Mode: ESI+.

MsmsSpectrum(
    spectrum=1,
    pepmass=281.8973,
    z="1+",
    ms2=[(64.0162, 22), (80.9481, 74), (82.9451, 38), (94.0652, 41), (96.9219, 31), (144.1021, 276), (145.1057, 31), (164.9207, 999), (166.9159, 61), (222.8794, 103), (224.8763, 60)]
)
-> Reads as inorganic or metal-containing ion. Confidence 0.80. Elutes at 0.2 min.

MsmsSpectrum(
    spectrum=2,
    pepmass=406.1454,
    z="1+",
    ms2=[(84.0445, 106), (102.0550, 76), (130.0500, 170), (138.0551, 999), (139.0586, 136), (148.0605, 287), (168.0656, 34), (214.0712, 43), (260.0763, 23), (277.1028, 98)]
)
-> Best ion formula, uncertain: C15H24N3O10+. Confidence 0.51. Elutes at 0.4 min.
Chance of each structure for C15H23N3O10 [M+H]+: H-Glu-Glu-Glu-OH, NC(CCC(=O)O)C(=O)NC(CCC(=O)O)C(=O)NC(CCC(=O)O)C(=O)O (0.25); H-gamma-Glu-gamma-Glu-Glu-OH, NC(CCC(=O)NC(CCC(=O)NC(CCC(=O)O)C(=O)O)C(=O)O)C(=O)O (0.10); other (0.65)
Assigned peaks: 84.0445 C4H6NO+; 102.0550 C4H8NO2+; 130.0500 C5H8NO3+; 138.0551 C7H8NO2+; 148.0605 C5H10NO4+; 214.0712 C9H12NO5+ (loss of C6H12N2O5); 277.1028 C10H17N2O7+ (loss of C5H7NO3)

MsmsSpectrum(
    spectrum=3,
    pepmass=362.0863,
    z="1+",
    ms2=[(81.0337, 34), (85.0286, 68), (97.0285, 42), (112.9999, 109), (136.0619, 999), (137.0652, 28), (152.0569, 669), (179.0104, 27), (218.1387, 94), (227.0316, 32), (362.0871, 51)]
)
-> Best ion formula, uncertain: C11H17N5O7P+. Confidence 0.57. Elutes at 0.4 min.
Chance of each structure for C11H16N5O7P [M+H]+: COP(=O)(O)OC1C(CO)OC(n2cnc3c(N)ncnc32)C1O (0.30); COP(=O)(O)OCC1OC(n2cnc3c(N)ncnc32)C(O)C1O (0.03); other (0.67)
Assigned peaks: 85.0286 C4H5O2+; 97.0285 C5H5O2+; 112.9999 CH6O4P+; 136.0619 C5H6N5+; 152.0569 C5H6N5O+; 362.0871 precursor

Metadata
Source given for the study: environmental samples
MS platform: Q Exactive
Preparation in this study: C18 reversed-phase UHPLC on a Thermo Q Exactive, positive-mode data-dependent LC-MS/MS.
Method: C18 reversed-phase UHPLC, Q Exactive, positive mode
Study: EMP 500 Metabolomics
Accession: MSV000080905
